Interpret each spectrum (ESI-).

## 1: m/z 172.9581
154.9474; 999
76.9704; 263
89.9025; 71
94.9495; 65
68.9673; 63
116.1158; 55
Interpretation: Tentative composition C2H5O5S2-. The spectrum may be mixed. It comes off at 695 s. Energy setting: 77.
Peaks:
- 76.9704 = CHO2S- (CH4O3S lost)
- 154.9474 = C2H3O4S2- (H2O lost)

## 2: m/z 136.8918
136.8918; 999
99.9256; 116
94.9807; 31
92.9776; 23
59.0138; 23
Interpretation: Reads as inorganic or metal-containing ion. A better scan would help confirm this. The spectrum may be mixed. It comes off at 695 s. Energy setting: 77.

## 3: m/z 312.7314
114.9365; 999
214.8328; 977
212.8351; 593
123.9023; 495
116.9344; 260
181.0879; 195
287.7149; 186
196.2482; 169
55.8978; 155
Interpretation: Reads as inorganic or metal-containing ion. It comes off at 695 s. Energy setting: 77.

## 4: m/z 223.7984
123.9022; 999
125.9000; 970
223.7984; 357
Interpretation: Reads as inorganic or metal-containing ion. A better scan would help confirm this. It comes off at 696 s. Energy setting: 77.

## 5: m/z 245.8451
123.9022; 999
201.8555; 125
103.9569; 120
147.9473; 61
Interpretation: Reads as inorganic or metal-containing ion. It comes off at 696 s. Energy setting: 77.

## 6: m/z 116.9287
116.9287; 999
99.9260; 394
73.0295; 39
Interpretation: Reads as inorganic or metal-containing ion. It comes off at 696 s. Energy setting: 77.

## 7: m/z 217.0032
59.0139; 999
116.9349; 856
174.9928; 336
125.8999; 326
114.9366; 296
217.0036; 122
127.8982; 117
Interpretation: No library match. No formula scored well. Losses from the precursor: C2H2O to 174.9928. It comes off at 696 s. Energy setting: 77.

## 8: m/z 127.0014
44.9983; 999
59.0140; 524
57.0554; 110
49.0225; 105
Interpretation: Probably not a sample metabolite as such: salt cluster ion, C3H4O4Na-. It comes off at 696 s. Energy setting: 77.

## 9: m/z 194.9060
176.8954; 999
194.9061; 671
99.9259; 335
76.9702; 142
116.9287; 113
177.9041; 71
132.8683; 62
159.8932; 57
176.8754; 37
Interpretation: Reads as inorganic or metal-containing ion. It comes off at 696 s. Energy setting: 77.

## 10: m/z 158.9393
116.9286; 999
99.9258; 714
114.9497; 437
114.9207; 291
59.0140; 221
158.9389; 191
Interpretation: Reads as inorganic or metal-containing ion. It comes off at 696 s. Energy setting: 77.

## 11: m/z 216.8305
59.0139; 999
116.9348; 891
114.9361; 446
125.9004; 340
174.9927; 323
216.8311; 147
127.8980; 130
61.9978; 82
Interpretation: Reads as inorganic or metal-containing ion. The spectrum may be mixed. It comes off at 696 s. Energy setting: 77.

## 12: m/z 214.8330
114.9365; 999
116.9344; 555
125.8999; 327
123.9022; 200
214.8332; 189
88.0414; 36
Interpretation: Reads as inorganic or metal-containing ion. It comes off at 697 s. Energy setting: 77.

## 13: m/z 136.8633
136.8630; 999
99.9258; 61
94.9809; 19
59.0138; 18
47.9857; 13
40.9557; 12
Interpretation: Reads as inorganic or metal-containing ion. A better scan would help confirm this. It comes off at 697 s. Energy setting: 77.

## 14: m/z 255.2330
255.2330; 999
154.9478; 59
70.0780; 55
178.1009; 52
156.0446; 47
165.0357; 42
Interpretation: Tentative composition C16H31O2-. It comes off at 697 s. Energy setting: 77.

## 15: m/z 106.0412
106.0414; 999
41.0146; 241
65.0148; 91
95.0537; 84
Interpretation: Tentative composition C5H4N3-. It comes off at 697 s. Energy setting: 77.
Peaks:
- 65.0148 = C3HN2- (C2H3N lost)
- 106.0414 = C5H4N3- (precursor)

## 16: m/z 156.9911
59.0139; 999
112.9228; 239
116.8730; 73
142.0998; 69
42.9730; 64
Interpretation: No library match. No formula scored well. Losses from the precursor: H3PO4 to 59.0139. It comes off at 698 s. Energy setting: 77.

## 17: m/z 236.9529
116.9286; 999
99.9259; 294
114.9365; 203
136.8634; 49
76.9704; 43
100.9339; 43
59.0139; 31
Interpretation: Reads as inorganic or metal-containing ion. A better scan would help confirm this. It comes off at 698 s. Energy setting: 77.

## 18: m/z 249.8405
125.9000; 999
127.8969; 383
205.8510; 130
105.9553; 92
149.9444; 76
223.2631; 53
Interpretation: Reads as inorganic or metal-containing ion. It comes off at 698 s. Energy setting: 77.

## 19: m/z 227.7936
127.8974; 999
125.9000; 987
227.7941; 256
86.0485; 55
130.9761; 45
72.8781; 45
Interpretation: Reads as inorganic or metal-containing ion. It comes off at 699 s. Energy setting: 77.

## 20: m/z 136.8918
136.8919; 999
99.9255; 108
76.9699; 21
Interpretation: Reads as inorganic or metal-containing ion. A better scan would help confirm this. The spectrum may be mixed. It comes off at 699 s. Energy setting: 77.

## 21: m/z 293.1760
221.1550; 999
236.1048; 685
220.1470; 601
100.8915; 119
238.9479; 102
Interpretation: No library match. Ranked ion formulas (unconfirmed): C17H25O4- 0.85. It comes off at 699 s. Energy setting: 77.

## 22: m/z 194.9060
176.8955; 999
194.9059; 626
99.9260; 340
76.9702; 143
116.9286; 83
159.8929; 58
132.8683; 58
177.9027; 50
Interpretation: Reads as inorganic or metal-containing ion. It comes off at 699 s. Energy setting: 77.

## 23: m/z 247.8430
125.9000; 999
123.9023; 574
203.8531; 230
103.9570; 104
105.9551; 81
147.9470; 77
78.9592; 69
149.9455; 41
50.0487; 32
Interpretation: Reads as inorganic or metal-containing ion. It comes off at 699 s. Energy setting: 77.

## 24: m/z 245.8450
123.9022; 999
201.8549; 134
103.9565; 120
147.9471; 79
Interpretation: Reads as inorganic or metal-containing ion. It comes off at 700 s. Energy setting: 77.

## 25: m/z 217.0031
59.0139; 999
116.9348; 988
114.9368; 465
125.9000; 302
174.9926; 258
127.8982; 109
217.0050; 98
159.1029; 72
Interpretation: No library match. No formula scored well. Losses from the precursor: C2H2O to 174.9926. It comes off at 700 s. Energy setting: 77.

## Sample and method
MS platform: Thermo Orbitrap Exploris 240
Run type: blank
This injection: material: Bacterial cells
Data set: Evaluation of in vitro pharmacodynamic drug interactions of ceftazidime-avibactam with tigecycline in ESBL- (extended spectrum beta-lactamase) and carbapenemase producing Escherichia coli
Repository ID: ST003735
